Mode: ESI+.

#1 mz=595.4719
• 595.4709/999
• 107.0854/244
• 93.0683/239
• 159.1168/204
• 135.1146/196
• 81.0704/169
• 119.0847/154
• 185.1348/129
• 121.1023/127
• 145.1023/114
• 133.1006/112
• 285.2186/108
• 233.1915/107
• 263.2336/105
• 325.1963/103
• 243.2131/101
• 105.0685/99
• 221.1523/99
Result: Best ion formula, uncertain: C39H63O4+. RT = 1389 s

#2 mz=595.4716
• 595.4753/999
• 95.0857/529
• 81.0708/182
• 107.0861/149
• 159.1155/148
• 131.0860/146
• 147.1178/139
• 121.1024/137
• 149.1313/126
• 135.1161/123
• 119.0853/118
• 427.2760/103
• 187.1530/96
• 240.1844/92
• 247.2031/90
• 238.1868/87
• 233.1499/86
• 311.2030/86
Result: By mass alone: 135.1161 C10H15+, 131.0860 C10H11+, 119.0853 C9H11+, 107.0861 C8H11+, 95.0857 C7H11+. No confident formula. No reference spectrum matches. RT = 1390 s

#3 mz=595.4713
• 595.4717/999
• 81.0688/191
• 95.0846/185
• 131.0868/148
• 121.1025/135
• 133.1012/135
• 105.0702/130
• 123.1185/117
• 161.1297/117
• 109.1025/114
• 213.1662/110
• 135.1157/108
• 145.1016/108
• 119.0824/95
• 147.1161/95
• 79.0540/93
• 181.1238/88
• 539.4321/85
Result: Best ion formula, uncertain: C39H63O4+. RT = 1392 s

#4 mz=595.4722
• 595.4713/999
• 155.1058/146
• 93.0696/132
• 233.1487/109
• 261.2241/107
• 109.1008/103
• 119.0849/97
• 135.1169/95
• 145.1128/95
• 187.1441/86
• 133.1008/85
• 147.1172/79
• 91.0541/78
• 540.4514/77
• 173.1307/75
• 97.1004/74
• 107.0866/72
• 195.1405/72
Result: The ion is C39H63O4+. This scan alone may not settle the call. RT = 1393 s

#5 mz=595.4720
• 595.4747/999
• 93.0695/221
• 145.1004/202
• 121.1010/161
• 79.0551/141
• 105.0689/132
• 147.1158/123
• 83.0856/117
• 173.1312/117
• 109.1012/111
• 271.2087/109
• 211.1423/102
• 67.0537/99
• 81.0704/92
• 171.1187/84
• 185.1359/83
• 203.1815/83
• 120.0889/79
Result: The ion is C39H63O4+. This scan alone may not settle the call. RT = 1393 s

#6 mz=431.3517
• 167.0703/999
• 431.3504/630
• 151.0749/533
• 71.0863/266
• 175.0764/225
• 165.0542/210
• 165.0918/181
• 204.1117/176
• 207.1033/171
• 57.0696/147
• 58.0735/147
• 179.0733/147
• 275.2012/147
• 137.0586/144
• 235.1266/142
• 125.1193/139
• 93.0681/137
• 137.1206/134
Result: Best ion formula, uncertain: C28H47O3+. RT = 1394 s

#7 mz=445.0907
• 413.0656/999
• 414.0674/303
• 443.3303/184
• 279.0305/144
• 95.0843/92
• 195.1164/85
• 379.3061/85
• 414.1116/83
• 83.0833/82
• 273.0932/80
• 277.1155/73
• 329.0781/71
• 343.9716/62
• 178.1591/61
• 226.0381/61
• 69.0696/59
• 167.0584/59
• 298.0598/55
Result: Losses from the precursor: CH4O to 413.0656. By mass alone: 69.0696 C5H9+. No confident formula. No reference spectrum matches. RT = 1394 s

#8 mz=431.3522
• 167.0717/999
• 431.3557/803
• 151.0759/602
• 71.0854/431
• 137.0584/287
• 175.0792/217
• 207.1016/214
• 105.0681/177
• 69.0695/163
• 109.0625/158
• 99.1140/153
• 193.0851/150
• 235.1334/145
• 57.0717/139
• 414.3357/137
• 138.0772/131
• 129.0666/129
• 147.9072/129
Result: By mass alone: 151.0759 C9H11O2+, 138.0772 C5H8N5+, 71.0854 C5H11+, 69.0695 C5H9+. No confident formula. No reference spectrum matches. RT = 1394 s

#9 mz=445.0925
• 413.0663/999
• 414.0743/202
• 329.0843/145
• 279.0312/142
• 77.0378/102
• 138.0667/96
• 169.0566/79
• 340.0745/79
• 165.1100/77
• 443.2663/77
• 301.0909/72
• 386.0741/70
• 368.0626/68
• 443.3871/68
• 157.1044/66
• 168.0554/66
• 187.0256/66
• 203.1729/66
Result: Losses from the precursor: CH4O to 413.0663. By mass alone: 168.0554 C10H6N3+, 77.0378 C6H5+. No confident formula. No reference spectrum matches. RT = 1395 s

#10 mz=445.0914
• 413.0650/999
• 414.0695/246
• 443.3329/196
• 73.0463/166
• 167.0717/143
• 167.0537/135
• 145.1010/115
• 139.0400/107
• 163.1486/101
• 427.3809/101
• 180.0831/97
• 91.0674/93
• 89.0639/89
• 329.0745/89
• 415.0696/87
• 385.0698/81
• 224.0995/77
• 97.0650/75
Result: Losses from the precursor: CH4O to 413.0650. By mass alone: 163.1486 C12H19+, 145.1010 C11H13+, 97.0650 C6H9O+. No confident formula. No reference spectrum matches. RT = 1396 s

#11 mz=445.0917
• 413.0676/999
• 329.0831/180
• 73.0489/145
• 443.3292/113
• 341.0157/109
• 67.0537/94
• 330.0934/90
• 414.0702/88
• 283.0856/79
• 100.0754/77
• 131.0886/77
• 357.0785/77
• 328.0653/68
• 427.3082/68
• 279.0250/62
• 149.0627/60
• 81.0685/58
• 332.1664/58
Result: Losses from the precursor: CH4O to 413.0676. By mass alone: 100.0754 C5H10NO+, 67.0537 C5H7+. No confident formula. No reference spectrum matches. RT = 1398 s

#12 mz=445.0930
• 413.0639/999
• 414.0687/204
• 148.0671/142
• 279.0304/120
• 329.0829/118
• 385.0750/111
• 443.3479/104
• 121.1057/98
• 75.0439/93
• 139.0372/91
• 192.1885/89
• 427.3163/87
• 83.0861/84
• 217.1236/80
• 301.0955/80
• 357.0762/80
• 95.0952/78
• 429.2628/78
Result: By mass alone: 83.0861 C6H11+, 75.0439 C3H7O2+. No confident formula. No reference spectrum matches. RT = 1399 s

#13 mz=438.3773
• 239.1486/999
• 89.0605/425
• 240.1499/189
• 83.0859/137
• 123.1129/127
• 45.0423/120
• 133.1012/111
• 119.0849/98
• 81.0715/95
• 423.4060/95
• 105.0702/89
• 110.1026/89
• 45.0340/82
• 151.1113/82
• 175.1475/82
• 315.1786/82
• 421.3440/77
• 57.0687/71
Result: Best ion formula, uncertain: C23H52NO6+. This scan alone may not settle the call. (p = 0.73). RT = 1401 s.
Peaks:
m/z 239.1486 C10H23O6+
m/z 175.1475 C13H19+
m/z 151.1113 C10H15O+
m/z 133.1012 C10H13+
m/z 119.0849 C9H11+
m/z 105.0702 C8H9+
m/z 83.0859 C6H11+
m/z 45.0340 C2H5O+
Structure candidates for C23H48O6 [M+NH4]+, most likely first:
2-[2-[2-[2-(2-tridecoxyethoxy)ethoxy]ethoxy]ethoxy]ethanol, CCCCCCCCCCCCCOCCOCCOCCOCCOCCO 0.24
none of these 0.76

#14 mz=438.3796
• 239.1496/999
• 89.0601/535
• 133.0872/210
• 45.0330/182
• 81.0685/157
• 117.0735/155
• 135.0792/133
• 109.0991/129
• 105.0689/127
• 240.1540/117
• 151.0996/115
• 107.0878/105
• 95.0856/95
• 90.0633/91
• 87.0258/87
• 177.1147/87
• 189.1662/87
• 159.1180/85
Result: Best ion formula, uncertain: C23H52NO6+. This scan alone may not settle the call. (p = 0.68). RT = 1401 s.
Peaks:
m/z 239.1496 C10H23O6+
m/z 151.0996 C9H13NO+•
m/z 105.0689 C8H9+
m/z 95.0856 C7H11+
m/z 45.0330 C2H5O+
Structure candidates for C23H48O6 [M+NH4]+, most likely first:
2-[2-[2-[2-(2-tridecoxyethoxy)ethoxy]ethoxy]ethoxy]ethanol, CCCCCCCCCCCCCOCCOCCOCCOCCOCCO 0.24
none of these 0.76

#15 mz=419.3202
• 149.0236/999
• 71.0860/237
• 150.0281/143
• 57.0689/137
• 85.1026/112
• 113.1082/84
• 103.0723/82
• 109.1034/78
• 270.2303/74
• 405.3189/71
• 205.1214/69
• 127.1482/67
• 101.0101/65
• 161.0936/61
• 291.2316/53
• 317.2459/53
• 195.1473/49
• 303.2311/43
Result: By mass alone: 127.1482 C9H19+, 71.0860 C5H11+. No confident formula. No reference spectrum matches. RT = 1404 s

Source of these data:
Organism or sample type: Nepenthes x ventrata
Mass spectrometer: Bruker Daltonics maXis series
Preparation in this study: Tissue powder extracted with MeOH:ammonium acetate buffer (polar) or MTBE:MeOH:water (lipid); UPLC-ESI-qTOF (Bruker maXis), positive mode, data-dependent MS/MS; polar extracts injected concentrated and 1:10 diluted.
Time: 72 h
Material: leaf blade
Extract: polar (methanol buffer)
Treatment: untreated (no prey)
Method: concentrated injection, positive mode
Title: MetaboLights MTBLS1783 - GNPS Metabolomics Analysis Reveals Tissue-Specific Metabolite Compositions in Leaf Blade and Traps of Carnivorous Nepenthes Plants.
